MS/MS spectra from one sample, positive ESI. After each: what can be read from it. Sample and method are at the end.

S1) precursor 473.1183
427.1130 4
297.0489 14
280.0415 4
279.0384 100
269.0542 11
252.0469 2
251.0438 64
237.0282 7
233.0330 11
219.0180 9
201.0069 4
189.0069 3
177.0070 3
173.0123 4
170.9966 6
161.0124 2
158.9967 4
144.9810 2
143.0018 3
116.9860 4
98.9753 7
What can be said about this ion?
Ranked ion formulas (unconfirmed): C14H27N4O10P2+ (score 0.10, explains 100%). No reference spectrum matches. Retention 20 s.

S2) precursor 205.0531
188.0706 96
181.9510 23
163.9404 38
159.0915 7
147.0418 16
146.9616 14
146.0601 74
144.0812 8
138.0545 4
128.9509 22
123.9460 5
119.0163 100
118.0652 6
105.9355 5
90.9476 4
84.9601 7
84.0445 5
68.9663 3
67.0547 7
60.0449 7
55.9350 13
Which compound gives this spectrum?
Tentative composition C8H13O4S+. This ion alone may not settle the call. Some main peaks are unassigned, so the spectrum may be mixed. Retention 64 s.

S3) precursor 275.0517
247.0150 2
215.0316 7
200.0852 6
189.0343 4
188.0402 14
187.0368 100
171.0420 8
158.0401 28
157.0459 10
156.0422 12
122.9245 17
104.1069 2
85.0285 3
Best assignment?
Ion C12H12NaO6+, likely [M+Na]+ of C12H12O6; structure open. This ion alone may not settle the call. Retention 15 s.

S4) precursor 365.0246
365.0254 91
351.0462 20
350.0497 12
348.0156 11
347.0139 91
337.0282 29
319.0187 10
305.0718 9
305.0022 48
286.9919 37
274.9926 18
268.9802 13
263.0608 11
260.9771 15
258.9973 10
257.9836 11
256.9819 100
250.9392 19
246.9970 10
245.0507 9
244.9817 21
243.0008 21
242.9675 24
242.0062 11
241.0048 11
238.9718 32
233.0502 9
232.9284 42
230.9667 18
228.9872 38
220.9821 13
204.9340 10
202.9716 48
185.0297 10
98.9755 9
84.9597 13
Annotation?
Neutral losses: H2O to 347.0139, C6H10O5 to 202.9716. No formula scored well. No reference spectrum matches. Retention 20 s.

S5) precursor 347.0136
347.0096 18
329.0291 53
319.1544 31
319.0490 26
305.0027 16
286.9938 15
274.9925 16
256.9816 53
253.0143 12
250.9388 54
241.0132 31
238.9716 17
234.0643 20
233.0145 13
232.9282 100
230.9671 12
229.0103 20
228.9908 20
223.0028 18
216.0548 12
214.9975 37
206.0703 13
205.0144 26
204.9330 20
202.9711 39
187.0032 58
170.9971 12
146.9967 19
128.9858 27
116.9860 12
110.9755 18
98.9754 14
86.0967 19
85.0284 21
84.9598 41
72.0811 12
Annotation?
Neutral losses: C2H2O to 305.0027, C2H4O2 to 286.9938. Fragments with one fitting formula: 86.0967 C5H12N+, 85.0284 C4H5O2+, 72.0811 C4H10N+. No formula scored well. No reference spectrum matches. Retention 21 s.

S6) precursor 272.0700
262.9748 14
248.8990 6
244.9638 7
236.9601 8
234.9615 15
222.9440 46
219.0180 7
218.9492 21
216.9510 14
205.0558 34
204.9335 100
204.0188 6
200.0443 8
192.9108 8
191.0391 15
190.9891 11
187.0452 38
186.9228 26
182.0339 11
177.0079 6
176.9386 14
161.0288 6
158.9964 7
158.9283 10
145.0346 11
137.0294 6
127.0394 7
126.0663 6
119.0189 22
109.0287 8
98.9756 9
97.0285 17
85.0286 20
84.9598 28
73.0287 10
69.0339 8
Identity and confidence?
Fragments with one fitting formula: 127.0394 C6H7O3+, 109.0287 C6H5O2+, 97.0285 C5H5O2+, 85.0286 C4H5O2+, 73.0287 C3H5O2+, 69.0339 C4H5O+. No formula scored well. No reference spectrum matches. Retention 22 s.

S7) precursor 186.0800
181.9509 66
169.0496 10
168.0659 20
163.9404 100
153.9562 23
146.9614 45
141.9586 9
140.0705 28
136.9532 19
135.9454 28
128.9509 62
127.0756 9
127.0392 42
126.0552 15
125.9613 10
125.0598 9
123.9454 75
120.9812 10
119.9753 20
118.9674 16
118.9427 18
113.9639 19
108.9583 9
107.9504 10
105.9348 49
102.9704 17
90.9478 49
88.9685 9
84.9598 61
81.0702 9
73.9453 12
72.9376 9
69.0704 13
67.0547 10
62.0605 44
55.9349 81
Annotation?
Fragments with one fitting formula: 81.0702 C6H9+, 69.0704 C5H9+, 67.0547 C5H7+, 62.0605 C2H8NO+. No formula scored well. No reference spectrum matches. Retention 42 s.

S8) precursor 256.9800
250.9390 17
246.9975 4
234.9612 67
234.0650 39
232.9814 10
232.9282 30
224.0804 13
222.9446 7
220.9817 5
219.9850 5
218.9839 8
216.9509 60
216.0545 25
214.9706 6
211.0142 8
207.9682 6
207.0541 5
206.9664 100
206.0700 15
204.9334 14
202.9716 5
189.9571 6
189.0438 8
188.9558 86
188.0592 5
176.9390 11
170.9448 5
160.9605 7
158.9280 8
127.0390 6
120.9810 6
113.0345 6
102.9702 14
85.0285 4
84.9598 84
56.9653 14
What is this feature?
Reads as inorganic or metal-containing ion. Retention 22 s.

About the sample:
Source given for the study: environmental samples
Instrument: Q Exactive
Preparation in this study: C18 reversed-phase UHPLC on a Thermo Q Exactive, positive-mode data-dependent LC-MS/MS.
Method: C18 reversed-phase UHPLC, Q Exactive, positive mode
Title: EMP 500 Metabolomics
MassIVE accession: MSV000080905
